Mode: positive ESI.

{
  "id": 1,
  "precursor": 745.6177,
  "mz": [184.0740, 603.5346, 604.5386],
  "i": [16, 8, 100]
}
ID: Ion formula C42H86N2O6P+; adduct and structure open. RT = 413 s

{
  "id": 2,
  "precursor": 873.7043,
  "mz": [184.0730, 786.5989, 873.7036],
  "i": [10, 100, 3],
  "ion": ["C5H15NO4P+", "C44H85NO8P+ (C5H13N lost)", "C49H98N2O8P+ precursor"]
}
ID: Ion C49H98N2O8P+, likely [M+NH4]+ of C49H94NO8P; structure open. Likely class: Glycerophospholipids. Confidence 0.85. RT = 418 s

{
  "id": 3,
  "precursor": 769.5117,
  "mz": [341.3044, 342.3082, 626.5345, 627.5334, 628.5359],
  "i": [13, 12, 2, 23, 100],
  "ion": ["C21H41O3+", "", "", "", ""]
}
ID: Tentative composition C44H75NaO7P+. Another ion of the same compound would help confirm this. Confidence 0.76. RT = 424 s

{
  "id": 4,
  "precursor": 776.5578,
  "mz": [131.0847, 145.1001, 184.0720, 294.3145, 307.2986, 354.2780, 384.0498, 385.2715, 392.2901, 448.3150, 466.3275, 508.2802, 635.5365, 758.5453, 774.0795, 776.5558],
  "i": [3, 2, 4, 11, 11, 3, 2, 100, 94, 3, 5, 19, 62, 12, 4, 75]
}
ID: Tentative composition C45H79NO7P+. The call may need more than this one scan. RT = 428 s

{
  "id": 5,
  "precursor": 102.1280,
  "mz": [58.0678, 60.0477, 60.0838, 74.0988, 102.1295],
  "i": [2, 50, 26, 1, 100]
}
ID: Tentative composition C6H16N+. RT = 428 s

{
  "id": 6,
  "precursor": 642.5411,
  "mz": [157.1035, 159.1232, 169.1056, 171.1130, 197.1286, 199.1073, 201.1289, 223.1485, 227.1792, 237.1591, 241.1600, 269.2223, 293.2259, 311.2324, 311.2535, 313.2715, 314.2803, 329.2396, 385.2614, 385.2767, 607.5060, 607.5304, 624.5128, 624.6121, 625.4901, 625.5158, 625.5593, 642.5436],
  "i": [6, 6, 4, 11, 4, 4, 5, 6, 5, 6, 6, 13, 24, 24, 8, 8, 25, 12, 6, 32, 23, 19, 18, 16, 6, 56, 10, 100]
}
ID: Losses from the precursor: NH3 to 625.5158, H2O + NH3 to 607.5060. RT = 449 s

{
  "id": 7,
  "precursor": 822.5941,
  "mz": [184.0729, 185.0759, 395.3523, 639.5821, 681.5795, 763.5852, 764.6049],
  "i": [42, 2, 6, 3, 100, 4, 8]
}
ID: Ion formula C47H85NO8P+; adduct and structure open. RT = 452 s

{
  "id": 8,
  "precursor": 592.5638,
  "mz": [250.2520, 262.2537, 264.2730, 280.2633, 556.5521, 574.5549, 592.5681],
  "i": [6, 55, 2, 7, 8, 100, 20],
  "ion": ["", "C18H32N+", "", "C18H34NO+", "", "C38H72NO2+ (H2O lost)", "C38H74NO3+ precursor"]
}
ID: Tentatively the lipid Cer 38:2;O2 (C38H73NO3, [M+H]+). Confidence 0.59. RT = 454 s

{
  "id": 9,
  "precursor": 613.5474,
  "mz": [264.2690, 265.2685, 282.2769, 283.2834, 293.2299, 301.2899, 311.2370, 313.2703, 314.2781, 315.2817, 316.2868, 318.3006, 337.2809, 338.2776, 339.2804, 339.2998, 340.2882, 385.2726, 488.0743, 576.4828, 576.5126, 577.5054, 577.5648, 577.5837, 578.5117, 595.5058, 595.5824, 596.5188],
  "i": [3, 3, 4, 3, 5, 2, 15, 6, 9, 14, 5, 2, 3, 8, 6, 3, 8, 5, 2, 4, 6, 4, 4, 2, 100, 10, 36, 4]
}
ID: Tentative composition C36H73N2O5+. Another ion of the same compound would help confirm this. RT = 457 s

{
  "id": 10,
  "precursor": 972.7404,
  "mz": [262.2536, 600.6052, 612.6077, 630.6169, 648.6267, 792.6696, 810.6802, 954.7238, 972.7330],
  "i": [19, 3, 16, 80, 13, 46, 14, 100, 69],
  "ion": ["C18H32N+", "", "C42H78NO+", "C42H80NO2+", "C42H82NO3+", "", "C48H92NO8+ (C6H10O5 lost)", "C54H100NO12+ (H2O lost)", "C54H102NO13+ precursor"]
}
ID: Tentatively the lipid Hex2Cer 42:2;O2 (C54H101NO13, [M+H]+). Confidence 0.56. RT = 458 s

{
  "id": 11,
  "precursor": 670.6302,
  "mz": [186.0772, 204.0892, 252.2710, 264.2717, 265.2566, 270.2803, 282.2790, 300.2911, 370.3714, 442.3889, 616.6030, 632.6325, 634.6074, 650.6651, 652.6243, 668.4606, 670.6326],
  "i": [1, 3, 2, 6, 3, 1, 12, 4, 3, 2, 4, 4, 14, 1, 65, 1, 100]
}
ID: Losses from the precursor: H2O to 652.6243. Tentative formulas, best first: C41H84NO5+ (score 0.31, explains 48%). RT = 462 s

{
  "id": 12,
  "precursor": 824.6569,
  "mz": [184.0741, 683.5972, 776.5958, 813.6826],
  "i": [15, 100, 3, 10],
  "ion": ["C5H15NO4P+", "C45H79O4+ (C3H12NO3P lost)", "", ""]
}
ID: Ion C48H91NO7P+, likely [M+H]+ of C48H90NO7P; structure open. Confidence 0.80. RT = 468 s

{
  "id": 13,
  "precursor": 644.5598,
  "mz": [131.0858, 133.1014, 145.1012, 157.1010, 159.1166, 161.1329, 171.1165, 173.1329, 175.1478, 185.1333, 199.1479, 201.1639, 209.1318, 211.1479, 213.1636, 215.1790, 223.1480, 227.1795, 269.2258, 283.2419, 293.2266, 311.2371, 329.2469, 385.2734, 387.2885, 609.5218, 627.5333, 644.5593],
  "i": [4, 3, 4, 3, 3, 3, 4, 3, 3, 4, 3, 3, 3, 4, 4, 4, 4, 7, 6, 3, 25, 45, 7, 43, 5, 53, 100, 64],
  "ion": ["", "", "", "", "", "", "C13H15+", "", "", "", "", "", "", "C16H19+", "C16H21+", "", "", "C17H23+", "C20H29+", "", "C22H29+", "C22H31O+", "C22H33O2+", "", "C25H39O3+", "", "C41H71O4+ (NH3 lost)", "C41H74NO4+ precursor"]
}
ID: Tentative composition C41H74NO4+. RT = 476 s

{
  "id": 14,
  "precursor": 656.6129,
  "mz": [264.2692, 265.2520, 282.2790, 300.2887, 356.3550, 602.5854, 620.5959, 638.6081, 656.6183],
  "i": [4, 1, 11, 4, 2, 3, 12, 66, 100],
  "ion": ["C18H34N+", "", "C18H36NO+", "C18H38NO2+", "", "C40H76NO2+ (3 H2O lost)", "C40H78NO3+ (2 H2O lost)", "C40H80NO4+ (H2O lost)", "C40H82NO5+ precursor"]
}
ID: Tentatively the lipid Cer 40:0;O4 (C40H81NO5, [M+H]+). Confidence 0.54. RT = 477 s

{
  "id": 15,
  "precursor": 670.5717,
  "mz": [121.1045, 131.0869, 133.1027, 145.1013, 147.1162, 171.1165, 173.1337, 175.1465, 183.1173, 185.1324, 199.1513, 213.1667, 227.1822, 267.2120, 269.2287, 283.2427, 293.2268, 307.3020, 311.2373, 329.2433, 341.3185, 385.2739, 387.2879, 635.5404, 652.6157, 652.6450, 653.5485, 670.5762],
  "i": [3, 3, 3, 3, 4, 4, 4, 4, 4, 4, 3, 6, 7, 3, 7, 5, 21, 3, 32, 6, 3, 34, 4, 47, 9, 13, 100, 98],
  "ion": ["", "", "", "", "C11H15+", "C13H15+", "C13H17+", "", "C14H15+", "C14H17+", "", "", "", "", "C20H29+", "C21H31+", "C22H29+", "", "C22H31O+", "", "", "C25H37O3+", "", "C43H71O3+ (H2O + NH3 lost)", "", "", "C43H73O4+ (NH3 lost)", "C43H76NO4+ precursor"]
}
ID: Tentative composition C43H76NO4+. RT = 480 s

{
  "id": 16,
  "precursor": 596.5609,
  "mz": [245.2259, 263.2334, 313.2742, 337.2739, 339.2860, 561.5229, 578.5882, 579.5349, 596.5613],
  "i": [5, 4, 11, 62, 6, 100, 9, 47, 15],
  "ion": ["C18H29+", "", "C19H37O3+", "", "", "C37H69O3+ (H2O + NH3 lost)", "", "C37H71O4+ (NH3 lost)", "C37H74NO4+ precursor"]
}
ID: Tentative composition C37H74NO4+. RT = 485 s

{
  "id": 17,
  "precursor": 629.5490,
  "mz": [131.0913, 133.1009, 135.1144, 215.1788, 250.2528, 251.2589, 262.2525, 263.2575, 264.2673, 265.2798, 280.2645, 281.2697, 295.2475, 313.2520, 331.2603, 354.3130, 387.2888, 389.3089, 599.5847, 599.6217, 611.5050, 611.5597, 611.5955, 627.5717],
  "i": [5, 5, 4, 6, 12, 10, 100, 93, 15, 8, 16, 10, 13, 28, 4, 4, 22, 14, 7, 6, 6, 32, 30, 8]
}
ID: Ion formula C41H73O4+; adduct and structure open. RT = 487 s

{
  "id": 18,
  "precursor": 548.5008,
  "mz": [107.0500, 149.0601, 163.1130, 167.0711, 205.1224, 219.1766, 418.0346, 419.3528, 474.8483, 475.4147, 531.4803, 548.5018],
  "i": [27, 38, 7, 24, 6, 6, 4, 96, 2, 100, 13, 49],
  "ion": ["C7H7O+", "C9H9O2+", "C11H15O+", "C9H11O3+", "C13H17O2+", "", "", "C27H47O3+ (C8H19N lost)", "", "C31H55O3+ (C4H11N lost)", "C35H63O3+ (NH3 lost)", "C35H66NO3+ precursor"]
}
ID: Likely Irganox 1076, CCCCCCCCCCCCCCCCCCOC(=O)CCc1cc(C(C)(C)C)c(O)c(C(C)(C)C)c1 or a close isomer (C35H62O3, [M+NH4]+). Likely class: Fatty Acyls. Confidence 0.87. RT = 492 s.
Chance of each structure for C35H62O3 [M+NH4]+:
Irganox 1076, CCCCCCCCCCCCCCCCCCOC(=O)CCc1cc(C(C)(C)C)c(O)c(C(C)(C)C)c1: 0.39
octadecyl 3-(2,3-ditert-butyl-4-hydroxyphenyl)propanoate, CCCCCCCCCCCCCCCCCCOC(=O)CCc1ccc(O)c(C(C)(C)C)c1C(C)(C)C: 0.03
none of these: 0.58

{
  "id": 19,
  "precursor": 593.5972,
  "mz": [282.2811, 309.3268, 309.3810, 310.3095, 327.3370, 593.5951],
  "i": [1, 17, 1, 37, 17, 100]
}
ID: Tentative formulas, best first: C38H77N2O2+ (score 0.90, explains 90%). The first would be C38H76N2O2 as [M+H]+. Assuming C38H77N2O2+: peaks explained: 327.3370 C20H43N2O+, 310.3095 C20H40NO+, 309.3268 C20H41N2+. RT = 492 s

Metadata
Sample origin: Mus musculus
Study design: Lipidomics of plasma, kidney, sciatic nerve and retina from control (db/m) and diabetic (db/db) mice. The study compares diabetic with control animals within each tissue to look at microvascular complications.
This injection: health: diabetic; genotype: db/db; material: kidney; enos background: +/+
Project: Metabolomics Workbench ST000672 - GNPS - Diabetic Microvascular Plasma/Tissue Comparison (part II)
